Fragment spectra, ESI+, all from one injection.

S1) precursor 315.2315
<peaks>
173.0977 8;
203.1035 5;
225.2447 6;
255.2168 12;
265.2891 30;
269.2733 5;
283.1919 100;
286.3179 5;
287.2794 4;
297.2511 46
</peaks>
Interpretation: Ion formula C21H31O2+; adduct and structure open. A better scan would help confirm this. Some main peaks are unassigned, so the spectrum may be mixed. The spectrum may be mixed. RT 71.4 min. Energy setting: 35.

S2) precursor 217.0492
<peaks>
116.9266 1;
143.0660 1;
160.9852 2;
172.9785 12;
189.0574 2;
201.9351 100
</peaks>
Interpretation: Ion formula C12H9O4+; adduct and structure open. A better scan would help confirm this. Some main peaks are unassigned, so the spectrum may be mixed. RT 72.1 min. Energy setting: 35.

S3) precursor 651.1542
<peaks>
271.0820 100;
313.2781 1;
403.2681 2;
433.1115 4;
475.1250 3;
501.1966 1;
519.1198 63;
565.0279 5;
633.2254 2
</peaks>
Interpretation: Ion formula C29H31O17+; adduct and structure open. A better scan would help confirm this. RT 71.7 min. Energy setting: 35.

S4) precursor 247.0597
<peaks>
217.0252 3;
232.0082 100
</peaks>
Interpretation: Ion formula C13H11O5+; adduct and structure open. A better scan would help confirm this. Some main peaks are unassigned, so the spectrum may be mixed. RT 72.0 min. Energy setting: 35.

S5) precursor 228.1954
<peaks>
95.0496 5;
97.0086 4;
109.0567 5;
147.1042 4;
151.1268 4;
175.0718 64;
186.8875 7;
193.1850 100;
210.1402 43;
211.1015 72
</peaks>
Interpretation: Best ion formula, uncertain: C13H26NO2+. Some main peaks are unassigned, so the spectrum may be mixed. RT 71.2 min. Energy setting: 35.

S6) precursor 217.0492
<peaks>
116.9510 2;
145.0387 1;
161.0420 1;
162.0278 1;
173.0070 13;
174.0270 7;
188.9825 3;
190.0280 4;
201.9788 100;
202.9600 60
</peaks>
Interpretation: Ion formula C12H9O4+; adduct and structure open. A better scan would help confirm this. Some main peaks are unassigned, so the spectrum may be mixed. RT 71.7 min. Energy setting: 35.

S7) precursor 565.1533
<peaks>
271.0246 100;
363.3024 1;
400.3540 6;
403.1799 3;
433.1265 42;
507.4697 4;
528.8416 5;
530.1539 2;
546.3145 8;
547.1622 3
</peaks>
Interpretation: Tentative formulas, best first: C26H29O14+ (score 0.35, explains 50%); C19H34O17P+ (score 0.14, explains 56%). RT 71.8 min. Energy setting: 35.

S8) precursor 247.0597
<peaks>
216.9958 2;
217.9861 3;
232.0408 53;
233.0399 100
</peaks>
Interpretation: Ion formula C13H11O5+; adduct and structure open. A better scan would help confirm this. Some main peaks are unassigned, so the spectrum may be mixed. RT 71.6 min. Energy setting: 35.

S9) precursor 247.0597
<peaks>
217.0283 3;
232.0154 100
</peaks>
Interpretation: Ion formula C13H11O5+; adduct and structure open. A better scan would help confirm this. Some main peaks are unassigned, so the spectrum may be mixed. RT 72.0 min. Energy setting: 35.

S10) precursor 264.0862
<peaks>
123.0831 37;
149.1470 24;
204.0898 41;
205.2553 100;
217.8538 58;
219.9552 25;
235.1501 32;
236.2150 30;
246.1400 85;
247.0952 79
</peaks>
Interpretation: Best ion formula, uncertain: C13H14NO5+. This ion alone may not settle the call. Some main peaks are unassigned, so the spectrum may be mixed. RT 71.5 min. Energy setting: 35.

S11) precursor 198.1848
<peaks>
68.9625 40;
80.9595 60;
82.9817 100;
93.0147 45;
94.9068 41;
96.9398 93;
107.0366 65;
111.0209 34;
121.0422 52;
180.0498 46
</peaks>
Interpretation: Best ion formula, uncertain: C12H24NO+. Some main peaks are unassigned, so the spectrum may be mixed. RT 71.4 min. Energy setting: 35.

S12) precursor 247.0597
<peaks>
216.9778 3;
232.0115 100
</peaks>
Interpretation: Ion formula C13H11O5+; adduct and structure open. A better scan would help confirm this. Some main peaks are unassigned, so the spectrum may be mixed. RT 71.9 min. Energy setting: 35.

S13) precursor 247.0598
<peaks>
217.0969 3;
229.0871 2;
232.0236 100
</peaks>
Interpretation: Ion formula C13H11O5+; adduct and structure open. A better scan would help confirm this. Some main peaks are unassigned, so the spectrum may be mixed. RT 71.3 min. Energy setting: 35.

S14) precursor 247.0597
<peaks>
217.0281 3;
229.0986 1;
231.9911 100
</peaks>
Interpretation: Ion formula C13H11O5+; adduct and structure open. A better scan would help confirm this. Some main peaks are unassigned, so the spectrum may be mixed. RT 71.4 min. Energy setting: 35.

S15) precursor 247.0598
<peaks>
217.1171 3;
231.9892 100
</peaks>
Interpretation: Ion formula C13H11O5+; adduct and structure open. A better scan would help confirm this. Some main peaks are unassigned, so the spectrum may be mixed. RT 71.4 min. Energy setting: 35.

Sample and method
Listed for the study as a whole: Petroselinum crispum, blank sample
Instrument: LTQ-FT (Thermo Fisher Scientific)
Sample metadata: organism: Petroselinum crispum; tissue: shoot; treatment: greenhouse grown, 34S labeled; cultivar: Paramount
Data set: LC-MS analysis of parsley
